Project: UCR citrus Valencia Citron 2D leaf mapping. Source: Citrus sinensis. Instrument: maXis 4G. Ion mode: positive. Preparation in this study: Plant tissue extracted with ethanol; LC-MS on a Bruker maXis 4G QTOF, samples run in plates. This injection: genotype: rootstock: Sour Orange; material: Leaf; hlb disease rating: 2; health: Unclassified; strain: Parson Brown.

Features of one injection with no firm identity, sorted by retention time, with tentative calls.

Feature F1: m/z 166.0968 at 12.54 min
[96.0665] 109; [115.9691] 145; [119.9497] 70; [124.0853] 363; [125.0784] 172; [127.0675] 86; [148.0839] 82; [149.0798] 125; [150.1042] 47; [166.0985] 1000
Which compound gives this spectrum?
Best ion formula, uncertain: C8H12N3O+. A better scan would help confirm this.

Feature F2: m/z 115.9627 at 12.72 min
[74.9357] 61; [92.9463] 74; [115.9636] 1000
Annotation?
Reads as inorganic or metal-containing ion. A better scan would help confirm this.

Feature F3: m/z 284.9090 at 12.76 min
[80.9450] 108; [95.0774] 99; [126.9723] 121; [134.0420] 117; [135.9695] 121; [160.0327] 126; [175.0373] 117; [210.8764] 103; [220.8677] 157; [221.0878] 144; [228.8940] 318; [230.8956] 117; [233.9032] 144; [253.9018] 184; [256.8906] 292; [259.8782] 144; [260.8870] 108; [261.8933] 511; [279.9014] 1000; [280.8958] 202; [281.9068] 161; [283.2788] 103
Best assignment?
Reads as inorganic or metal-containing ion. A better scan would help confirm this.

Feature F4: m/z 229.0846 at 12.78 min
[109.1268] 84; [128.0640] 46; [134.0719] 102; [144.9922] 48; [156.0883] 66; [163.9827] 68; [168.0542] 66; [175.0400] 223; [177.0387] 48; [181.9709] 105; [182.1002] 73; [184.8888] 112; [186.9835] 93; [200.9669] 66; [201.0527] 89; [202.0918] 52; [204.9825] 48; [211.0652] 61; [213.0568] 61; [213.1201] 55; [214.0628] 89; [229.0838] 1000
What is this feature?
Composition C14H13O3+; not identified further. A better scan would help confirm this.

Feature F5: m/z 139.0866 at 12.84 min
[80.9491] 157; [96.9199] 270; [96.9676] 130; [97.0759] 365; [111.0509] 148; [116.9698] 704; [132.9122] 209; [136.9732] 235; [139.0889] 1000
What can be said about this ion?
Best ion formula, uncertain: C7H11N2O+. A better scan would help confirm this.

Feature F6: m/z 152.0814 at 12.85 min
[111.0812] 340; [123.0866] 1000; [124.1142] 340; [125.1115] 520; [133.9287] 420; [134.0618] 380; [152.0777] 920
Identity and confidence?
Best ion formula, uncertain: C7H10N3O+. A better scan would help confirm this.

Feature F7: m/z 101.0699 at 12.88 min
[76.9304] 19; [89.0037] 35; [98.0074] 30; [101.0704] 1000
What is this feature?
Best ion formula, uncertain: C4H9N2O+. A better scan would help confirm this.

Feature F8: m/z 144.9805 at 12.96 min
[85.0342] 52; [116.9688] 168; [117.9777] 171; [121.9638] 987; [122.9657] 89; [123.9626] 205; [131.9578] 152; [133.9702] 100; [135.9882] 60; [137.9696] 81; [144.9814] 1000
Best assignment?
Reads as inorganic or metal-containing ion.

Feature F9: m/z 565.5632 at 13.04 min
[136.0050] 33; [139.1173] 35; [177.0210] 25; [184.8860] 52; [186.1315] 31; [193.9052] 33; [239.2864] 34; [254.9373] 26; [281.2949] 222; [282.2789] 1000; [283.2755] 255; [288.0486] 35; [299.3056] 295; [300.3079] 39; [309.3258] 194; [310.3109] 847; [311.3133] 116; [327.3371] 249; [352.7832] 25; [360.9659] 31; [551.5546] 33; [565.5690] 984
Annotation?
[M+H]+ of C36H72N2O2; probably N-[2-(hexadecanoylamino)ethyl]octadecanamide, CCCCCCCCCCCCCCCCCC(=O)NCCNC(=O)CCCCCCCCCCCCCCC or a near isomer.
Candidates for C36H72N2O2 [M+H]+, with the chance of each: N-[2-(hexadecanoylamino)ethyl]octadecanamide, CCCCCCCCCCCCCCCCCC(=O)NCCNC(=O)CCCCCCCCCCCCCCC (72%) | none of these (28%)
Assigned peaks: 565.5690 = precursor | 327.3371 = C20H43N2O+ | 310.3109 = C20H40NO+ | 309.3258 = C20H41N2+ | 299.3056 = C18H39N2O+ | 283.2755 = C17H35N2O+ | 282.2789 = C18H36NO+ | 281.2949 = C18H37N2+

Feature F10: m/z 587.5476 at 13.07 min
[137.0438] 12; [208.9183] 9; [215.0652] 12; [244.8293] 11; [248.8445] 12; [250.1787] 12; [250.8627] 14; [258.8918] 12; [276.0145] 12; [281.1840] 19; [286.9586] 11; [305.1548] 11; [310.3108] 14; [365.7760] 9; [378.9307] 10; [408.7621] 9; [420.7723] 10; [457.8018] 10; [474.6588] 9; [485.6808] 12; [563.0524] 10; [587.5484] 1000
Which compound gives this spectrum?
Composition C36H72N2NaO2+; not identified further. Another ion of the same compound would help confirm this.

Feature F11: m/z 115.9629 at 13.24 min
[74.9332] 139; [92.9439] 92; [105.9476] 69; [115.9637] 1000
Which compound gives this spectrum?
Reads as inorganic or metal-containing ion.

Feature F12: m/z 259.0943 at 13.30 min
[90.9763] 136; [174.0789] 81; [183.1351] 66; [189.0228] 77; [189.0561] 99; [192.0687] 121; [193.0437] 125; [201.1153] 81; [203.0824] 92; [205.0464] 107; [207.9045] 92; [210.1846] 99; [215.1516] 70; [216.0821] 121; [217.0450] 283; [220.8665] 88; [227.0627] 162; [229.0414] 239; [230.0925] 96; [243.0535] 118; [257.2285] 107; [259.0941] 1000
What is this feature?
Best ion formula, uncertain: C15H15O4+. A better scan would help confirm this. Much of the strong signal is not assigned to this ion.

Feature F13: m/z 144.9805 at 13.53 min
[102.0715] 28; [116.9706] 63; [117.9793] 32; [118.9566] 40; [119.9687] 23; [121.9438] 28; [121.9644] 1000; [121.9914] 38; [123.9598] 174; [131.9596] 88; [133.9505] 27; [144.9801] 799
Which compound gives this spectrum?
Reads as inorganic or metal-containing ion.

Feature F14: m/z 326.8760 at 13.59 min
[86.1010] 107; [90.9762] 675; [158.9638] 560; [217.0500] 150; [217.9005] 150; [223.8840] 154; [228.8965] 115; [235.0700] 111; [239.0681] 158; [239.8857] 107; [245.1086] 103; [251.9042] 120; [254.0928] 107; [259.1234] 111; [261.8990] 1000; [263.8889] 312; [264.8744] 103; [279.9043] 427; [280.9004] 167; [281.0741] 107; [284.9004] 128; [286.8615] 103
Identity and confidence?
Reads as inorganic or metal-containing ion. A better scan would help confirm this.

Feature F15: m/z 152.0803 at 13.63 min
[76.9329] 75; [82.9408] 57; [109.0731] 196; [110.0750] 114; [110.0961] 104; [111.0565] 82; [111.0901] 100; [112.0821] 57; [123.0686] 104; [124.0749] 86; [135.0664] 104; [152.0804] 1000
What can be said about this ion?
Best ion formula, uncertain: C7H10N3O+. A better scan would help confirm this.

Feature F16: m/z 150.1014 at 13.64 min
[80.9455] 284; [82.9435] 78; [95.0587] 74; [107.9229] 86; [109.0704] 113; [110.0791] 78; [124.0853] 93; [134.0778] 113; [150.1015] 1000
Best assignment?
Composition C8H12N3+; not identified further. A better scan would help confirm this.

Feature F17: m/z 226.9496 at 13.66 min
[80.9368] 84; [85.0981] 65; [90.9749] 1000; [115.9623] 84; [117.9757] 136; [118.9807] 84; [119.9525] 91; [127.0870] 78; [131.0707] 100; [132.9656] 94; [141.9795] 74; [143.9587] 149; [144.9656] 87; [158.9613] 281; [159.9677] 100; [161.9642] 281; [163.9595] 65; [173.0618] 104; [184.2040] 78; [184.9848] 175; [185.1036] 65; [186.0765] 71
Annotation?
Reads as inorganic or metal-containing ion. A better scan would help confirm this.

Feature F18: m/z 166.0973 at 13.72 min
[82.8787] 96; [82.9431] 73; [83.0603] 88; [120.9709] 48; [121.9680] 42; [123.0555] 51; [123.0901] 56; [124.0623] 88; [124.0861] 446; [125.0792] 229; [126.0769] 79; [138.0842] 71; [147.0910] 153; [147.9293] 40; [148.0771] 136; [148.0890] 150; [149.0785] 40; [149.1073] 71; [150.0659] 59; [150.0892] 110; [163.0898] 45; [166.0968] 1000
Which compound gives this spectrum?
Composition C8H12N3O+; not identified further. A better scan would help confirm this.

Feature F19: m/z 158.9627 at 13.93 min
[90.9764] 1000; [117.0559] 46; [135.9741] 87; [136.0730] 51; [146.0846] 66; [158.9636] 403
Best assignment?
Likely salt cluster ion: C2H2O4Na3+. A better scan would help confirm this.

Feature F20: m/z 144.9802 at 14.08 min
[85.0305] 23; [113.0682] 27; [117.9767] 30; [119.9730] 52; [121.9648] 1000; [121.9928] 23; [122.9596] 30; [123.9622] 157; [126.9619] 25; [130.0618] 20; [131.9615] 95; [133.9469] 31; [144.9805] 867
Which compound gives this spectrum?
Reads as inorganic or metal-containing ion.

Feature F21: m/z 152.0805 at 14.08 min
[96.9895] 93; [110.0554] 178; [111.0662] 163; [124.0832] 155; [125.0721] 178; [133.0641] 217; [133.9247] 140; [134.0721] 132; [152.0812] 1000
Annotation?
Best ion formula, uncertain: C7H10N3O+. A better scan would help confirm this.

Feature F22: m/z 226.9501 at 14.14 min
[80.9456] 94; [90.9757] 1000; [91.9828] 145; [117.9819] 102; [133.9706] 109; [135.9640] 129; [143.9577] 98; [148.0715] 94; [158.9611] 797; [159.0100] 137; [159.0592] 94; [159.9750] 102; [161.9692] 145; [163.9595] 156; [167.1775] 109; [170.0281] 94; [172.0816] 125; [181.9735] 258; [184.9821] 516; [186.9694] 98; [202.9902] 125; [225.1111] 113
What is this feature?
Reads as inorganic or metal-containing ion. A better scan would help confirm this.
